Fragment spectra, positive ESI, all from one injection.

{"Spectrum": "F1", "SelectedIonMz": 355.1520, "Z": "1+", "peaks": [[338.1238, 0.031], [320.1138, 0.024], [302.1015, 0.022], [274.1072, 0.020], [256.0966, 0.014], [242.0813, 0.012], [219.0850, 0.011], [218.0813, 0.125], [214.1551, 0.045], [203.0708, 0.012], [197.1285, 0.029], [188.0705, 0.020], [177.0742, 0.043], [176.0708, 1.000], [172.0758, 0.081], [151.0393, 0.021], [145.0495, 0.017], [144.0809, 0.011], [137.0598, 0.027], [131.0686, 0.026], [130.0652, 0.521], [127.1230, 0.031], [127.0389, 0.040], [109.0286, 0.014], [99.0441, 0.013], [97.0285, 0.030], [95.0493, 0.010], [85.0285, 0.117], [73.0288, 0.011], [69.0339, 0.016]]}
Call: Ion C16H23N2O7+, likely [M+H]+ of C16H22N2O7; structure open. (p = 0.88). Retention time: 1.8 min.
Annotated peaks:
  m/z 85.0285 C4H5O2+
  m/z 127.0389 C6H7O3+
  m/z 130.0652 C9H8N+
  m/z 172.0758 C11H10NO+
  m/z 176.0708 C10H10NO2+
  m/z 218.0813 C12H12NO3+

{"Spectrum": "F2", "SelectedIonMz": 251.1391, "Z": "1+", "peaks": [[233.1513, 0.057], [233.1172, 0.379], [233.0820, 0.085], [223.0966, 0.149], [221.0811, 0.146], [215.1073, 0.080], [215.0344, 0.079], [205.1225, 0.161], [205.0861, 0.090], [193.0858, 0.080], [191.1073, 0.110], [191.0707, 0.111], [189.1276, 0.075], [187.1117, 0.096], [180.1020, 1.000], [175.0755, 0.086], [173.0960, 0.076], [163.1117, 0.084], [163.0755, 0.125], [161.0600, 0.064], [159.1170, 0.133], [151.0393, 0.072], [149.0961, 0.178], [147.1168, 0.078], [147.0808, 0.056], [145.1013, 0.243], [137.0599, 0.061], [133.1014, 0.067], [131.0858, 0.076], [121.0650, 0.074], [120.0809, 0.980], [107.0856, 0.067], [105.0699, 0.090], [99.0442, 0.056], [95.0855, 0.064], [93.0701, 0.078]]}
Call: Tentative composition C13H19N2O3+. The call may need more than this one scan. (p = 0.56). Retention time: 1.9 min.
Annotated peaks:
  m/z 93.0701 C7H9+
  m/z 95.0855 C7H11+
  m/z 99.0442 C5H7O2+
  m/z 105.0699 C8H9+
  m/z 107.0856 C8H11+
  m/z 120.0809 C8H10N+
  m/z 121.0650 C8H9O+
  m/z 137.0599 C8H9O2+
  m/z 147.0808 C10H11O+
  m/z 149.0961 C10H13O+
  m/z 151.0393 C8H7O3+
  m/z 161.0600 C10H9O2+
  m/z 163.0755 C10H11O2+
  m/z 163.1117 C11H15O+
  m/z 173.0960 C12H13O+
  m/z 175.0755 C11H11O2+
  m/z 180.1020 C10H14NO2+
  m/z 191.0707 C11H11O3+
  m/z 191.1073 C12H15O2+
  m/z 193.0858 C11H13O3+
  m/z 205.0861 C12H13O3+

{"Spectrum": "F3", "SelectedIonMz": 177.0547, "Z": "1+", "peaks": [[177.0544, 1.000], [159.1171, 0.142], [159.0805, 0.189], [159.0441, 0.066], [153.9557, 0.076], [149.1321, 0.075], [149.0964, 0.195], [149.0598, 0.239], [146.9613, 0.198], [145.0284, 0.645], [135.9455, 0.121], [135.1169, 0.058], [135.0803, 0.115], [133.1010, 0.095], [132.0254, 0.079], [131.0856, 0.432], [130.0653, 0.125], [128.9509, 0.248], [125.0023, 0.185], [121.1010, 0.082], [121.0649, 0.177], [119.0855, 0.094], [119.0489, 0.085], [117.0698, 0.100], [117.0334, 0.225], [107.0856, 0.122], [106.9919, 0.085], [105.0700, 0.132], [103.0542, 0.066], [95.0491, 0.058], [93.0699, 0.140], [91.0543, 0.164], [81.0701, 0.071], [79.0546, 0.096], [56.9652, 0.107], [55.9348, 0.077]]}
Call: Composition C10H9O3+; not identified further. Retention time: 1.9 min.

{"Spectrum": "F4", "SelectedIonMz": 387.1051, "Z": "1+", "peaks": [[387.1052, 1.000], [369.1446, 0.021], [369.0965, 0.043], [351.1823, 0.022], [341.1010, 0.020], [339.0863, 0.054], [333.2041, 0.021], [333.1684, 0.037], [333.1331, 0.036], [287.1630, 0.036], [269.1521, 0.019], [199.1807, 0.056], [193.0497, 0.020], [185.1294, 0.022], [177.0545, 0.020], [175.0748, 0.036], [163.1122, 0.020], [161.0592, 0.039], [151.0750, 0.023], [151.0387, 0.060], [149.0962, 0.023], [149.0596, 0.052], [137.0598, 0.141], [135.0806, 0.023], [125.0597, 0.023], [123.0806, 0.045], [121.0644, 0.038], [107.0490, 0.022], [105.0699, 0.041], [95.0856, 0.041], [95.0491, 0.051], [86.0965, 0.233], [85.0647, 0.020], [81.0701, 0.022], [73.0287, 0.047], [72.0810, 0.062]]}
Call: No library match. Formula: undetermined. Small ions: 163.1122 C11H15O+, 149.0962 C10H13O+, 135.0806 C9H11O+, 123.0806 C8H11O+, 105.0699 C8H9+, 95.0856 C7H11+, 86.0965 C5H12N+, 81.0701 C6H9+, 73.0287 C3H5O2+, 72.0810 C4H10N+. Often a marker: 86.0965 (leucine or isoleucine immonium); isomers are possible. Retention time: 1.9 min.

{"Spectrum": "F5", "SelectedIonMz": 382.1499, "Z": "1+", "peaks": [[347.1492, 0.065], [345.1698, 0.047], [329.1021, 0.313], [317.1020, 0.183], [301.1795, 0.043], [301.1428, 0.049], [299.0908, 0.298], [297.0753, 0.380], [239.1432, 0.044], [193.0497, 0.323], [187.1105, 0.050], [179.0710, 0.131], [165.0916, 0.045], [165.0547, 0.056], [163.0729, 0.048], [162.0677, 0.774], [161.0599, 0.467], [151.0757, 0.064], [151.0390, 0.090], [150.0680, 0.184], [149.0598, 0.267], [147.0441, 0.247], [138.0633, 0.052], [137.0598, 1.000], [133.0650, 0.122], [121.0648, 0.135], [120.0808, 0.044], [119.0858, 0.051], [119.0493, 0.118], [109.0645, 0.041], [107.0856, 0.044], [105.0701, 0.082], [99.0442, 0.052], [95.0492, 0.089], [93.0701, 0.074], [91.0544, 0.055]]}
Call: [M+NH4]+ of C18H20O8; best candidate, uncertain: guaiacylglycerol-beta-vanillic acid ether, COc1cc(C(O)C(CO)Oc2ccc(C(=O)O)cc2OC)ccc1O. (p = 0.51). Retention time: 1.9 min.
Annotated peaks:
  m/z 91.0544 C7H7+
  m/z 93.0701 C7H9+
  m/z 95.0492 C6H7O+
  m/z 99.0442 C5H7O2+
  m/z 105.0701 C8H9+
  m/z 107.0856 C8H11+
  m/z 109.0645 C7H9O+
  m/z 119.0493 C8H7O+
  m/z 119.0858 C9H11+
  m/z 121.0648 C8H9O+
  m/z 133.0650 C9H9O+
  m/z 137.0598 C8H9O2+
  m/z 147.0441 C9H7O2+
  m/z 149.0598 C9H9O2+
  m/z 150.0680 C9H10O2+•
  m/z 151.0390 C8H7O3+
  m/z 151.0757 C9H11O2+
  m/z 161.0599 C10H9O2+
  m/z 162.0677 C10H10O2+•
  m/z 165.0547 C9H9O3+
  m/z 165.0916 C10H13O2+
  m/z 179.0710 C10H11O3+
  m/z 193.0497 C10H9O4+
  m/z 239.1432 C17H19O+
  m/z 297.0753 C17H13O5+
  m/z 299.0908 C17H15O5+
  m/z 317.1020 C17H17O6+
  m/z 329.1021 C18H17O6+
Possible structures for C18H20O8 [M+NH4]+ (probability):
  guaiacylglycerol-beta-vanillic acid ether, COc1cc(C(O)C(CO)Oc2ccc(C(=O)O)cc2OC)ccc1O 0.51
  COc1cc(C(=O)O)ccc1Oc1ccc(C(O)C(O)CO)cc1OC 0.07
  none of these 0.42

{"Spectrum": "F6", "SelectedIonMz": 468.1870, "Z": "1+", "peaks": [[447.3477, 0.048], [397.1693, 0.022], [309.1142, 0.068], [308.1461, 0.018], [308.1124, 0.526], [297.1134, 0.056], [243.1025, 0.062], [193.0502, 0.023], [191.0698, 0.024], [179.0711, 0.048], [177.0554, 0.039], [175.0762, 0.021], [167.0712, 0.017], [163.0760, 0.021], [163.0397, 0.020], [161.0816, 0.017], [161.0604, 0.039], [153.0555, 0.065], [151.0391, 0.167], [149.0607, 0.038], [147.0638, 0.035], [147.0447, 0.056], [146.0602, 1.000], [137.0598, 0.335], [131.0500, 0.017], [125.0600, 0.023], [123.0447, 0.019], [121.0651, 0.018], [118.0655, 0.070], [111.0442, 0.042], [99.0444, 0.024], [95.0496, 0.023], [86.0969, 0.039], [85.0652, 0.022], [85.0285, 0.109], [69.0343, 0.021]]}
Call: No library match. Formula: undetermined. Small ions: 153.0555 C8H9O3+, 118.0655 C8H8N+, 85.0285 C4H5O2+. Retention time: 1.9 min.

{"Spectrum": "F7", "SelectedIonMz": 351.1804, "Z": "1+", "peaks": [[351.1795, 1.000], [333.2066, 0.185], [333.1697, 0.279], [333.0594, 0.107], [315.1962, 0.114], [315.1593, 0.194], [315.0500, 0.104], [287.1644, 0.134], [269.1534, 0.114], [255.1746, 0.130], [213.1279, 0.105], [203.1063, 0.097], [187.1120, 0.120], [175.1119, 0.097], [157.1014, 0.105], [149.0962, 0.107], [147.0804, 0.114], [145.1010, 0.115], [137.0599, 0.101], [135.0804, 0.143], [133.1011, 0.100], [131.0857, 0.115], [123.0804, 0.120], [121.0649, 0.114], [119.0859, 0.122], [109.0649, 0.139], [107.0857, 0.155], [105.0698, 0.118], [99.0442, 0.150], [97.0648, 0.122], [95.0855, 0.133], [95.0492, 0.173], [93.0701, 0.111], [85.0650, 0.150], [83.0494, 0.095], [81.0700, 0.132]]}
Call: Ion C19H27O6+, likely [M+H]+ of C19H26O6; structure open. (p = 0.72). Retention time: 2.0 min.
Annotated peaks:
  m/z 81.0700 C6H9+
  m/z 83.0494 C5H7O+
  m/z 85.0650 C5H9O+
  m/z 93.0701 C7H9+
  m/z 95.0492 C6H7O+
  m/z 95.0855 C7H11+
  m/z 97.0648 C6H9O+
  m/z 99.0442 C5H7O2+
  m/z 105.0698 C8H9+
  m/z 107.0857 C8H11+
  m/z 109.0649 C7H9O+
  m/z 119.0859 C9H11+
  m/z 121.0649 C8H9O+
  m/z 123.0804 C8H11O+
  m/z 135.0804 C9H11O+
  m/z 137.0599 C8H9O2+
  m/z 147.0804 C10H11O+
  m/z 149.0962 C10H13O+
  m/z 157.1014 C12H13+
  m/z 175.1119 C12H15O+
  m/z 187.1120 C13H15O+
  m/z 203.1063 C13H15O2+
  m/z 213.1279 C15H17O+
  m/z 255.1746 C18H23O+
  m/z 269.1534 C18H21O2+
  m/z 287.1644 C18H23O3+
  m/z 315.1593 C19H23O4+
  m/z 333.1697 C19H25O5+
  m/z 351.1795 C19H27O6+ precursor

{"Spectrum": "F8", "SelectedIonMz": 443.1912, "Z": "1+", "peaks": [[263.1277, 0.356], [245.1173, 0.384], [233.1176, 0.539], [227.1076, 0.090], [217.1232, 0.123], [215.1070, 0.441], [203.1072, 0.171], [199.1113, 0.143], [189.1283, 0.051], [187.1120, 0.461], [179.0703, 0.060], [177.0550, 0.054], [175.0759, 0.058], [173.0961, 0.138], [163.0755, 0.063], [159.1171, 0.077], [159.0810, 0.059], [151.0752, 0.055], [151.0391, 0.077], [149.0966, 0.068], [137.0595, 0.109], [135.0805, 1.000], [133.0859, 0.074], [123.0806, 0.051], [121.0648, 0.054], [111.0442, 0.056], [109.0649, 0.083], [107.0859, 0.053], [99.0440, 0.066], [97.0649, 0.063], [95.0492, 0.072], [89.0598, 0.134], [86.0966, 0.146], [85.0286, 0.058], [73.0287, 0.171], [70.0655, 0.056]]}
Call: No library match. Formula: undetermined. Precursor loses C6H12O6 to 263.1277. Small ions: 149.0966 C10H13O+, 135.0805 C9H11O+, 123.0806 C8H11O+, 111.0442 C6H7O2+, 109.0649 C7H9O+, 107.0859 C8H11+, 97.0649 C6H9O+, 95.0492 C6H7O+, 89.0598 C4H9O2+, 86.0966 C5H12N+, 85.0286 C4H5O2+, 73.0287 C3H5O2+, 70.0655 C4H8N+. Retention time: 2.1 min.

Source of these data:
Source given for the study: environmental samples
MS platform: Q Exactive
Preparation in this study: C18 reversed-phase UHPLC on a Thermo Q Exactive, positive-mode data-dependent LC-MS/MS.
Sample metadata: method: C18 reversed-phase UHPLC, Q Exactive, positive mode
Study: EMP 500 Metabolomics
Accession: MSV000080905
